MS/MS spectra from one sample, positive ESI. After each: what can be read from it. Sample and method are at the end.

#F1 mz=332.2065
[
149.0596 <999> C9H9O2+ (loss of C7H21NO4)
91.0540 <73> C7H7+
135.0026 <61>
150.0631 <58>
105.0333 <35>
109.1008 <27>
113.0594 <25>
240.2673 <18>
125.0961 <17>
159.0329 <17>
87.0440 <17>
266.7208 <17>
173.1170 <16>
160.0135 <15>
204.9280 <15>
259.2973 <15>
202.0272 <14>
251.1653 <14>
98.9048 <14>
]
Ion formula probably C16H30NO6+. The call may need more than this one scan. Eluted at 340 s.

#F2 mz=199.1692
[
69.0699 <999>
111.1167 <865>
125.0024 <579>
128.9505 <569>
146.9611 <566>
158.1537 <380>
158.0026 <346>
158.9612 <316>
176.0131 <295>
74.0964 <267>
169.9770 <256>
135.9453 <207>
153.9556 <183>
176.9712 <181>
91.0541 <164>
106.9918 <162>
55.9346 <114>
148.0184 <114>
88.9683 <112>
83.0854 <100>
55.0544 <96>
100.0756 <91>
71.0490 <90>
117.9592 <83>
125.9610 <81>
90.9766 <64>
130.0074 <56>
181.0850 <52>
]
Ion formula C12H23O2+; adduct and structure open. Much of the strong signal is not assigned to this ion. Eluted at 342 s.

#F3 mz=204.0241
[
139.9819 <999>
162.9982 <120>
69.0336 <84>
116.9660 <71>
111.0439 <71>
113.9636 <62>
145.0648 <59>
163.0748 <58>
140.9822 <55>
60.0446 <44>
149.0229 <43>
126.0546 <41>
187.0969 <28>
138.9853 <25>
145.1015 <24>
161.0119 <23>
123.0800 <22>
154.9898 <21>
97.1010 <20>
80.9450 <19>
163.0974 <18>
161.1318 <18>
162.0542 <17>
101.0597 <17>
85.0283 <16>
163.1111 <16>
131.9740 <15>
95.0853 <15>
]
No annotation. Eluted at 343 s.

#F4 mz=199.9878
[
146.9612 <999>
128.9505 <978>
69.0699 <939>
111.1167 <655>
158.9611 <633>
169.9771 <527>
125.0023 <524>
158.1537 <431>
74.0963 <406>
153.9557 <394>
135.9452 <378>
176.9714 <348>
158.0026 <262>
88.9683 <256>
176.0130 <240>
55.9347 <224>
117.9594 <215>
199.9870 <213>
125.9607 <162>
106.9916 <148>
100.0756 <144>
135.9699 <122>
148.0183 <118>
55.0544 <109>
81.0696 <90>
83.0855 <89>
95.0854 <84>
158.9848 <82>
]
Reads as iron adduct ion (FeC5H8N2O3+). Eluted at 343 s.

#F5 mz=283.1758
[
89.0596 <999> C4H9O2+ (loss of C8H18O5)
266.0808 <462>
133.0860 <409> C6H13O3+ (loss of C6H14O4)
265.1432 <235>
69.0698 <120> C5H9+
99.0439 <115> C5H7O2+ (loss of C7H20O5)
57.0701 <102> C4H9+
83.0854 <99> C6H11+
239.1490 <94> C10H23O6+ (loss of C2H4O)
67.0543 <93> C5H7+
95.0854 <86> C7H11+ (loss of C5H16O7)
87.0442 <77> C4H7O2+ (loss of C8H20O5)
123.1169 <76> C9H15+ (loss of C3H12O7)
137.0599 <73> C8H9O2+ (loss of C4H18O5)
247.1325 <71>
95.0492 <69> C6H7O+ (loss of C6H20O6)
242.2475 <67>
81.0696 <66> C6H9+
71.0489 <65> C4H7O+
71.0854 <64> C5H11+
109.1011 <63> C8H13+ (loss of C4H14O7)
107.0855 <62> C8H11+ (loss of C4H16O7)
200.2007 <62>
97.0647 <60> C6H9O+ (loss of C6H18O6)
73.0285 <60> C3H5O2+
97.1007 <59> C7H13+ (loss of C5H14O7)
177.1116 <57> C8H17O4+ (loss of C4H10O3)
85.1014 <57> C6H13+ (loss of C6H14O7)
]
Ion formula probably C12H27O7+. Eluted at 343 s.
Structure candidates for C12H26O7 [M+H]+, most likely first: Hexaethylene glycol, OCCOCCOCCOCCOCCOCCO 0.30 | not listed 0.70

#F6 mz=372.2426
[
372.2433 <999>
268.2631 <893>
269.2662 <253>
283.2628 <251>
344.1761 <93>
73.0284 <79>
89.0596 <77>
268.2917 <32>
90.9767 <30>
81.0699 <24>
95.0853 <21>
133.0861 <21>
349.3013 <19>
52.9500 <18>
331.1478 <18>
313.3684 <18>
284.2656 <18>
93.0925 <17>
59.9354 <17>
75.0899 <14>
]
Low-mass fragments fit 89.0596 C4H9O2+, 73.0284 C3H5O2+. Eluted at 343 s.

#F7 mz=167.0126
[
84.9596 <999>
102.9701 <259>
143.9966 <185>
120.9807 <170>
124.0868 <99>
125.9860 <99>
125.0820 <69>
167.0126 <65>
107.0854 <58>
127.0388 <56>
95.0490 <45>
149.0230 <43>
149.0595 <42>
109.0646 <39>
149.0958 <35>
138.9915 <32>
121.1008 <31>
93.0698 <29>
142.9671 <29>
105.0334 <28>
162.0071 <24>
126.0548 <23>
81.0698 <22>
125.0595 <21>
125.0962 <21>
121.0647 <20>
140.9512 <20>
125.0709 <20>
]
Likely inorganic or metal-containing ion. Eluted at 344 s.

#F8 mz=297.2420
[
256.2634 <999>
279.2313 <726> C18H31O2+ (loss of H2O)
232.9280 <666>
250.9382 <523>
95.0854 <506> C7H11+
81.0698 <445> C6H9+
109.1011 <328> C8H13+ (loss of C10H20O3)
57.0701 <322> C4H9+
255.9434 <256>
83.0854 <244> C6H11+
121.1009 <232> C9H13+ (loss of C9H20O3)
69.0701 <209> C5H9+
67.0544 <201> C5H7+
273.9546 <195>
87.0439 <191> C4H7O2+
204.9332 <179>
71.0491 <175> C4H7O+
135.1167 <169> C10H15+ (loss of C8H18O3)
149.1323 <108> C11H17+ (loss of C7H16O3)
107.0854 <107> C8H11+ (loss of C10H22O3)
97.1011 <105> C7H13+
297.2439 <100> precursor
84.9595 <99>
123.1167 <97> C9H15+ (loss of C9H18O3)
257.2670 <94>
93.0699 <82> C7H9+
280.2351 <79>
107.0485 <78> C7H7O+ (loss of C11H26O2)
]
Ion formula C18H33O3+; adduct and structure open. Eluted at 346 s.

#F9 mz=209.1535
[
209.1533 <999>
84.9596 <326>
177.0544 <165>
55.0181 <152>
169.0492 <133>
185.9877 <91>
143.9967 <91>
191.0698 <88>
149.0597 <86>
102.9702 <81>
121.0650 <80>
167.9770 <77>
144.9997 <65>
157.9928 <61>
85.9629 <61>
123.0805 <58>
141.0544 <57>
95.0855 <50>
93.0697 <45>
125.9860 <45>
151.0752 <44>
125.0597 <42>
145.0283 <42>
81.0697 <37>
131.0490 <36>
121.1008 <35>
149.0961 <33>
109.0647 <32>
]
Ion formula probably C13H21O2+. This scan alone may not settle the call. Eluted at 347 s.

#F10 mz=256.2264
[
140.0680 <999>
95.0853 <440> C7H11+ (loss of C8H19NO2)
81.0698 <328> C6H9+ (loss of C9H21NO2)
69.0700 <293> C5H9+ (loss of C10H21NO2)
83.0857 <265> C6H11+ (loss of C9H19NO2)
203.1789 <220> C15H23+ (loss of 2 H2O + NH3)
109.1012 <209> C8H13+ (loss of C7H17NO2)
97.1011 <201> C7H13+ (loss of C8H17NO2)
89.0596 <194>
256.2272 <159> precursor
121.1010 <136> C9H13+ (loss of C6H17NO2)
239.1486 <134>
123.1168 <134> C9H15+ (loss of C6H15NO2)
221.1898 <124> C15H25O+ (loss of H2O + NH3)
67.0544 <79> C5H7+ (loss of C10H23NO2)
107.0852 <77> C8H11+ (loss of C7H19NO2)
133.0859 <75>
57.0702 <72> C4H9+ (loss of C11H21NO2)
97.0646 <69> C6H9O+ (loss of C9H21NO)
111.1170 <64> C8H15+ (loss of C7H15NO2)
135.1166 <60> C10H15+ (loss of C5H15NO2)
130.1590 <60>
71.0854 <58> C5H11+ (loss of C10H19NO2)
99.0806 <56> C6H11O+ (loss of C9H19NO)
137.0962 <53> C9H13O+ (loss of C6H17NO)
55.0547 <52> C4H7+
111.0804 <50> C7H11O+ (loss of C8H19NO)
139.1111 <49> C9H15O+ (loss of C6H15NO)
]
Ion formula probably C15H30NO2+. Another ion of the same compound would help confirm this. Eluted at 348 s.

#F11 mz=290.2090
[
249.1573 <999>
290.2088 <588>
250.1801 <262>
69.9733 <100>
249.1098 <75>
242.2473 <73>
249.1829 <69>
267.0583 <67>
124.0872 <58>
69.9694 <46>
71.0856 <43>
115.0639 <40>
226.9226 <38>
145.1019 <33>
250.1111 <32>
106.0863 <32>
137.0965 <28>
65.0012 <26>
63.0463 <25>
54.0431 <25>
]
Ion formula probably C16H29NNaO2+. Another ion of the same compound would help confirm this. Much of the strong signal is not assigned to this ion. Eluted at 349 s.

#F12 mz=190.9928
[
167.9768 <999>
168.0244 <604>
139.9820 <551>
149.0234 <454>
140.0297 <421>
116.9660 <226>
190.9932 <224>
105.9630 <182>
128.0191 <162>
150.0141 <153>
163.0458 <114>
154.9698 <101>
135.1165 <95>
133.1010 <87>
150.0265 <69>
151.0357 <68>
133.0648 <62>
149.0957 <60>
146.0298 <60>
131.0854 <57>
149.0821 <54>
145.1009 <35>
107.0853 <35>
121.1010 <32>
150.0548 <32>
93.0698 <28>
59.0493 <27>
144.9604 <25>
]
Likely inorganic or metal-containing ion. This scan alone may not settle the call. Eluted at 350 s.

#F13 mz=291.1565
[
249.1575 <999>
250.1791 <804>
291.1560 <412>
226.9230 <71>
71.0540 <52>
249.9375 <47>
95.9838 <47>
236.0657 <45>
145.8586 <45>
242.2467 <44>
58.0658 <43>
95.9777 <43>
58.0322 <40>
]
Ion formula C15H24NaO4+; adduct and structure open. Another ion of the same compound would help confirm this. Much of the strong signal is not assigned to this ion. Eluted at 350 s.

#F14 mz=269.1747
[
195.1379 <999> C12H19O2+ (loss of C3H6O2)
269.1738 <229> precursor
228.2317 <205>
109.1010 <143> C8H13+ (loss of C7H12O4)
251.2005 <135>
95.0854 <127> C7H11+ (loss of C8H14O4)
135.0805 <117> C9H11O+ (loss of C6H14O3)
151.1479 <114> C11H19+ (loss of C4H6O4)
149.1325 <110> C11H17+ (loss of C4H8O4)
139.0755 <96> C8H11O2+ (loss of C7H14O2)
57.0701 <93> C4H9+
191.1431 <90> C13H19O+ (loss of C2H6O3)
81.0698 <89> C6H9+ (loss of C9H16O4)
193.1580 <84> C13H21O+ (loss of C2H4O3)
196.1414 <79>
137.0959 <67> C9H13O+ (loss of C6H12O3)
69.0697 <63> C5H9+
83.0855 <62> C6H11+ (loss of C9H14O4)
237.1481 <61> C14H21O3+ (loss of CH4O)
121.1011 <56> C9H13+ (loss of C6H12O4)
71.0855 <54> C5H11+ (loss of C10H14O4)
93.0699 <51> C7H9+ (loss of C8H16O4)
67.0543 <50> C5H7+
107.0855 <49> C8H11+ (loss of C7H14O4)
125.0960 <48> C8H13O+ (loss of C7H12O3)
73.0647 <46> C4H9O+ (loss of C11H16O3)
167.1432 <42> C11H19O+ (loss of C4H6O3)
123.1164 <38>
]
C15H25O4+; most likely C15H24O4 as [M+H]+. No structure assigned. Eluted at 351 s.

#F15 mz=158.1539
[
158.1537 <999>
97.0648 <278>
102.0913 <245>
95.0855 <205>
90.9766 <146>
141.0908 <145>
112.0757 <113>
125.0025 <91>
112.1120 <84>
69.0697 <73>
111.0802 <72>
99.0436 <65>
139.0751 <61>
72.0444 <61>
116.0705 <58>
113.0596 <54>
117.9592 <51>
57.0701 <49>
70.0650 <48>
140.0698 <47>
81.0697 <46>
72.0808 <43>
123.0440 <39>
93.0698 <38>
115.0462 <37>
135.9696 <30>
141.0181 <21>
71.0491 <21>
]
C9H20NO+; most likely C9H19NO as [M+H]+. No structure assigned. Eluted at 353 s.

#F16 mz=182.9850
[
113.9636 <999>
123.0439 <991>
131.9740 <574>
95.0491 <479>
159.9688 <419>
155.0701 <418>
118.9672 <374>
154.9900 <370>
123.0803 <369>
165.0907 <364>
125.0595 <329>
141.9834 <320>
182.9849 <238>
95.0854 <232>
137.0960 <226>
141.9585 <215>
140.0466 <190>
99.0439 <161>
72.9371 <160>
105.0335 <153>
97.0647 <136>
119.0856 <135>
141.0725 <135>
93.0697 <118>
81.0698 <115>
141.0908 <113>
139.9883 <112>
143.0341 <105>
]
Reads as iron adduct ion (FeC5H7N2O2+). This scan alone may not settle the call. Eluted at 357 s.

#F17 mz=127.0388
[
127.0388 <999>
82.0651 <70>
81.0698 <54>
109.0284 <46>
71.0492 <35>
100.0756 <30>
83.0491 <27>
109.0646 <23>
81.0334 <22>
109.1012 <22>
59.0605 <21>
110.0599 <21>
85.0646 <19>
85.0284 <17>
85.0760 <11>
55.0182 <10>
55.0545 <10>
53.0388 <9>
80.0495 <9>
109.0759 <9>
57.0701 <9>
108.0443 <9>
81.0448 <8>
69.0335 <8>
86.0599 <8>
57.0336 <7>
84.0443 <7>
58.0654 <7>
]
Ion formula C6H7O3+; adduct and structure open. Eluted at 357 s.

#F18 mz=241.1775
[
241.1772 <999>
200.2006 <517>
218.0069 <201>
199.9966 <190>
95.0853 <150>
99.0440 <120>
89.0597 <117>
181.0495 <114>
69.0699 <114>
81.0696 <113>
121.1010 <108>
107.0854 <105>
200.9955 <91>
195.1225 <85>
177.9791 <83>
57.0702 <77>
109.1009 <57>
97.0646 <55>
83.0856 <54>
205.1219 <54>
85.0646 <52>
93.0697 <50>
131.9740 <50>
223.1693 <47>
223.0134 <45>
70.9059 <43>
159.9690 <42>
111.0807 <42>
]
Ion formula C12H26NaO3+; adduct and structure open. Another ion of the same compound would help confirm this. Eluted at 358 s.

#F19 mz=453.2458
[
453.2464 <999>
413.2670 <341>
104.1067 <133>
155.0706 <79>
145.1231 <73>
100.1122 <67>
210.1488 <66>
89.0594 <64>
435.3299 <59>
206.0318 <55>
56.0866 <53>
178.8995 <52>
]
Low-mass fragments fit 155.0706 C8H11O3+, 104.1067 C5H14NO+, 100.1122 C6H14N+, 89.0594 C4H9O2+. Eluted at 359 s.

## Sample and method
Instrument: Q Exactive
Run details: run type: blank; method: C18 positive ESI Q Exactive Plus
Title: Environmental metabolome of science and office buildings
Tags: built environment
Repository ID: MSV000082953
